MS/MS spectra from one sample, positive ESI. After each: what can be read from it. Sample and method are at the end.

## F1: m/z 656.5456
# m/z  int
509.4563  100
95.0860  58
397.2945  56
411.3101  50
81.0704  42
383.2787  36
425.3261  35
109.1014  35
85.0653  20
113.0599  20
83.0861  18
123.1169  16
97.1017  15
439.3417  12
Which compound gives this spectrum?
Ion formula probably C38H74NO7+. Observed at 12.8 min.
Annotated peaks: 81.0704: C6H9+; 83.0861: C6H11+; 85.0653: C5H9O+; 95.0860: C7H11+; 97.1017: C7H13+; 109.1014: C8H13+; 113.0599: C6H9O2+; 123.1169: C9H15+; 425.3261: C25H45O5+; 439.3417: C26H47O5+; 509.4563: C32H61O4+ loss of C6H13NO3

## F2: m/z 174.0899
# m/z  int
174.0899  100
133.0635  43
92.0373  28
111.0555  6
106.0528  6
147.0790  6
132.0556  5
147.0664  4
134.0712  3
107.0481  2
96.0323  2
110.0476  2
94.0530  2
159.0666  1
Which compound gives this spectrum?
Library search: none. No confident formula. Neutral losses: HCN to 147.0790. Observed at 12.8 min.

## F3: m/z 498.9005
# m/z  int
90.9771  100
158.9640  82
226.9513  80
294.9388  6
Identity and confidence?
Likely salt cluster ion: C7H3O10F6Na6+. Confidence 0.96. Observed at 12.8 min.

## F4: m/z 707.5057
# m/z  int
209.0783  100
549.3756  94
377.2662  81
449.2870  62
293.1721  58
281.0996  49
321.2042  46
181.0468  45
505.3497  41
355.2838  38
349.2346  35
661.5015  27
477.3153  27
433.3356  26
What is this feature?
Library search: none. No confident formula. Neutral losses: CH2O2 to 661.5015. Observed at 12.8 min.

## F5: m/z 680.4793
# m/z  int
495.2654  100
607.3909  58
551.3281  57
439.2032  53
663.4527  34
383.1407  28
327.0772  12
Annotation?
Composition C42H67NO4P+; not identified further. Observed at 12.8 min.

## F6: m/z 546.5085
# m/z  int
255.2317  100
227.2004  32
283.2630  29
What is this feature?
Ion C32H68NO5+, likely [M+NH4]+ of C32H64O5; structure open. Class: Fatty Acyls. Confidence 0.89. Observed at 12.8 min.
Annotated peaks: 227.2004: C14H27O2+; 255.2317: C16H31O2+; 283.2630: C18H35O2+
Structure candidates for C32H64O5 [M+NH4]+, most likely first: 2-[2-(2-tetradecoxyethoxy)ethoxy]ethyl dodecanoate, CCCCCCCCCCCCCCOCCOCCOCCOC(=O)CCCCCCCCCCC: 0.11; CCCCCCCCCCCCCC(=O)OCCOCCOCCOCCCCCCCCCCCC (in silico): 0.08; CCCCCCCCCCCCCCCCCCCCCCCCCC(=O)OCCOCCOCCO (in silico): 0.04; none of these: 0.77

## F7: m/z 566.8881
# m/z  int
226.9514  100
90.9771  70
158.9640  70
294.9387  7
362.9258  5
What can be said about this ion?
Likely inorganic or metal-containing ion. Confidence 0.80. Observed at 12.8 min.

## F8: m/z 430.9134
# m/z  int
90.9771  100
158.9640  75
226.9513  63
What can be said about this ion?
Likely salt cluster ion: C6H6O12Na7+. Confidence 0.84. Observed at 12.8 min.

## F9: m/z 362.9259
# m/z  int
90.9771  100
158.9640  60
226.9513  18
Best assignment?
Likely inorganic or metal-containing ion. Confidence 0.80. Observed at 12.9 min.

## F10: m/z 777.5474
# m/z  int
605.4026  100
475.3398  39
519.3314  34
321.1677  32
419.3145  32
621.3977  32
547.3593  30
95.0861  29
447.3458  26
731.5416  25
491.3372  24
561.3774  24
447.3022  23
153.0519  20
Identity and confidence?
Ion formula probably C43H78NaO10+. Confidence 0.50. Observed at 12.9 min.
Annotated peaks: 95.0861: C7H11+; 153.0519: C6H10NaO3+; 321.1677: C16H26NaO5+; 419.3145: C24H44NaO4+; 447.3458: C26H48NaO4+; 475.3398: C27H48NaO5+; 491.3372: C29H47O6+; 519.3314: C28H48NaO7+; 561.3774: C31H54NaO7+; 605.4026: C33H58NaO8+ loss of C10H20O2; 621.3977: C33H58NaO9+ loss of C10H20O

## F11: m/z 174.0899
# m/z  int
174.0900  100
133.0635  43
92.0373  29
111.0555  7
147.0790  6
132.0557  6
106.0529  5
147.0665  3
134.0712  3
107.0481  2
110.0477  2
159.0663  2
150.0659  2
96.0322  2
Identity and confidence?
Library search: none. No confident formula. Neutral losses: HCN to 147.0790. Observed at 12.9 min.

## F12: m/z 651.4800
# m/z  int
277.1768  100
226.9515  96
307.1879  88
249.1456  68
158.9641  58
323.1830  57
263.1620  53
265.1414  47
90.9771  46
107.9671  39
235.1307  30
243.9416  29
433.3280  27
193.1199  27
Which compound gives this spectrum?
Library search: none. No confident formula. Observed at 12.9 min.

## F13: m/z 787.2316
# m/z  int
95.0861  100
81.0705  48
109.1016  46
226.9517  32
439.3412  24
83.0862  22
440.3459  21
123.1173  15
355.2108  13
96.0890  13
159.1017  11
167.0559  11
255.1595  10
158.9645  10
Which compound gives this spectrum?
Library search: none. No confident formula. Observed at 12.9 min.

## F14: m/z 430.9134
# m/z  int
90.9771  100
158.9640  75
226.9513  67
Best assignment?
Likely salt cluster ion: C6H6O12Na7+. Confidence 0.84. Observed at 12.9 min.

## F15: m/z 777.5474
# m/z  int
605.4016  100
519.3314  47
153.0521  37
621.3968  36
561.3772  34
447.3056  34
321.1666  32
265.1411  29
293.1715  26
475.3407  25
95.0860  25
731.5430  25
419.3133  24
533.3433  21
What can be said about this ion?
Ion formula probably C43H78NaO10+. Observed at 13.0 min.

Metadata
MS platform: Q Exactive
Study design: Non-targeted metabolomics of cell extracts from several Pseudo-nitzschia diatom species, compared with standards of domoic acid related compounds. The design compares species, with one extract per species.
Preparation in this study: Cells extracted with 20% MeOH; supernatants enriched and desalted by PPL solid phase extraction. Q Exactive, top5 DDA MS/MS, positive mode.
Material: standard 7-hydroxy-L-NGG
Run type: standard
Method: Q Exactive, positive mode, top5 DDA
Project: Pseudonitzschia Cell Extracts 191228
